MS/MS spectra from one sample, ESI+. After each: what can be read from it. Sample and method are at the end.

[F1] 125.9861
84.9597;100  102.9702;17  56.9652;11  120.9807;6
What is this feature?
Reads as calcium adduct ion (CaC3H4NO2+). Confidence 0.65. Elutes at 0.6 min.

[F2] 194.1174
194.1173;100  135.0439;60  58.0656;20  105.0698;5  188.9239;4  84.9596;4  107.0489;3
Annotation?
Tentatively (4-carboxyphenyl)methyl-trimethylazanium, C[N+](C)(C)Cc1ccc(C(=O)O)cc1 (C11H16NO2, [M]+). Confidence 0.56. Elutes at 1.1 min.
Structure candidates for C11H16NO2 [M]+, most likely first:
  (4-carboxyphenyl)methyl-trimethylazanium, C[N+](C)(C)Cc1ccc(C(=O)O)cc1: 0.56
  (3-carboxyphenyl)methyl-trimethylazanium, C[N+](C)(C)Cc1cccc(C(=O)O)c1: 0.06
  something else: 0.38
Peaks:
  194.1173: C11H16NO2+ precursor
  135.0439: C8H7O2+
  107.0489: C7H7O+
  105.0698: C8H9+
  58.0656: C3H8N+

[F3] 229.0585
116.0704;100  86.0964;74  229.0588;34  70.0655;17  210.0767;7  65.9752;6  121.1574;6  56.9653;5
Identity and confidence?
Best ion formula, uncertain: C10H10N2NaO3+. This ion alone may not settle the call. Elutes at 1.1 min.

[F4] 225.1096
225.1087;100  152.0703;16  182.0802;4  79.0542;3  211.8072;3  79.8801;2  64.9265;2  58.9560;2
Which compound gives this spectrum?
Best ion formula, uncertain: C10H18NaO4+. This ion alone may not settle the call. Elutes at 0.6 min.

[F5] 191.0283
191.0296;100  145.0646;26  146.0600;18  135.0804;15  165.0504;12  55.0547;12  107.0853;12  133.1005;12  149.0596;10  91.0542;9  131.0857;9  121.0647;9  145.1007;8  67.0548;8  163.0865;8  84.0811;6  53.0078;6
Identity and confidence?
Low-mass fragments fit 91.0542 C7H7+. No confident formula. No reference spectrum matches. Elutes at 0.7 min.

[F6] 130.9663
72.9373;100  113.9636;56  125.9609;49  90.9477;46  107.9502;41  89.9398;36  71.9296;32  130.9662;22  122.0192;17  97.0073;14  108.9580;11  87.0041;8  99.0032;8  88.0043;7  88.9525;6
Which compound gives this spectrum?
Likely inorganic or metal-containing ion. Confidence 0.80. Elutes at 1.0 min.

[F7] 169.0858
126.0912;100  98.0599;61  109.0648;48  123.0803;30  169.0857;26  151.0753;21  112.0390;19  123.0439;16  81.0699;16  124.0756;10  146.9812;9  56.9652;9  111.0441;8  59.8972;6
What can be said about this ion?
Likely formula C9H12O3 ([M+H]+, ion C9H13O3+). Elutes at 0.9 min.

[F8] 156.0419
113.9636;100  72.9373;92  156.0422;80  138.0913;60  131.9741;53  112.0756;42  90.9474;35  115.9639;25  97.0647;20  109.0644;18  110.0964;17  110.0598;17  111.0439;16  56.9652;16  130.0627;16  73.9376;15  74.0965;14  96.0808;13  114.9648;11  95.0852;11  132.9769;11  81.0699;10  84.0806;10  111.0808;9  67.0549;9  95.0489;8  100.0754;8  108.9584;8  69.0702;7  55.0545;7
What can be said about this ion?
Low-mass fragments fit 111.0439 C6H7O2+, 95.0489 C6H7O+. No confident formula. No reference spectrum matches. Elutes at 0.8 min.

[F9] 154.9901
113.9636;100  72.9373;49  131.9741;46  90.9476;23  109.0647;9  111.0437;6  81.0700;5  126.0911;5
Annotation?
Likely inorganic or metal-containing ion. Confidence 0.80. Elutes at 0.7 min.

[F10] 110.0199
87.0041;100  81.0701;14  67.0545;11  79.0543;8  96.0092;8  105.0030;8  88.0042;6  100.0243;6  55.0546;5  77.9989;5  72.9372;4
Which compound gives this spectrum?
Reads as magnesium adduct ion (MgC2H4N3O+). A better scan would help confirm this. Confidence 0.89. Elutes at 0.8 min.

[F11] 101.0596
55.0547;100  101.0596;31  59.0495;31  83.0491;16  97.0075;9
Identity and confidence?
Tentatively 5-valerolactone, O=C1CCCCO1 (C5H8O2, [M+H]+). Likely class: Lactones. Confidence 0.64. Elutes at 0.7 min.
Structure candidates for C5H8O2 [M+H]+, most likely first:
  5-valerolactone, O=C1CCCCO1: 0.64
  Gamma-Valerolactone, CC1CCC(=O)O1: 0.05
  something else: 0.31
Peaks:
  101.0596: C5H9O2+ precursor
  83.0491: C5H7O+
  59.0495: C3H7O+
  55.0547: C4H7+

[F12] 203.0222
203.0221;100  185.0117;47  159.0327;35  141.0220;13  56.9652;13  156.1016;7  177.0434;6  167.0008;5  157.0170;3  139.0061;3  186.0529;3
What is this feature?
Reads as calcium adduct ion (CaC6H11O5+). Confidence 0.80. Elutes at 0.7 min.

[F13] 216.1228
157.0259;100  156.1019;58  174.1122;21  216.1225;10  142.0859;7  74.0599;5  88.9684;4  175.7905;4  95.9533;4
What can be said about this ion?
Best ion formula, uncertain: C10H18NO4+. Much of the strong signal is not assigned to this ion. Elutes at 1.0 min.

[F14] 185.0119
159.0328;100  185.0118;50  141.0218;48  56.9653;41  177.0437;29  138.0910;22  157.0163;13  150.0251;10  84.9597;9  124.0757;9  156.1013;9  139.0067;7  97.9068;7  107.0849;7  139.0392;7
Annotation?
Reads as calcium adduct ion (CaC6H9O4+). Confidence 0.71. Elutes at 0.7 min.

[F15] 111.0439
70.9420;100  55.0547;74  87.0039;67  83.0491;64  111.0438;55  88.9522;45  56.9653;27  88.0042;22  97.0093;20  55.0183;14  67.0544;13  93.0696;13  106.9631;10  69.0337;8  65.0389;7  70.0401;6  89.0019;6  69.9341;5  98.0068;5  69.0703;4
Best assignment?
Ion formula C6H7O2+; adduct and structure open. Elutes at 0.7 min.

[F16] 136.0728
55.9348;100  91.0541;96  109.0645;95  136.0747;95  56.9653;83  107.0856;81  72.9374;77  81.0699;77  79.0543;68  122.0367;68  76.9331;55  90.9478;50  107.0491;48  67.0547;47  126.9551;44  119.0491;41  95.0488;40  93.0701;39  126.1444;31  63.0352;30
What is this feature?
Likely inorganic or metal-containing ion. A better scan would help confirm this. Confidence 0.78. Elutes at 0.9 min.

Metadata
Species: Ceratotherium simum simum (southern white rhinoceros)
Instrument: Q Exactive
Method: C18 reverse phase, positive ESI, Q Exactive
Extract: methanol-water (1:1)
Material: feces
Health: healthy
Sex: male
Dataset: SD Zoo - Rhino fecal samples 2019
Keywords: Rhino, fecal
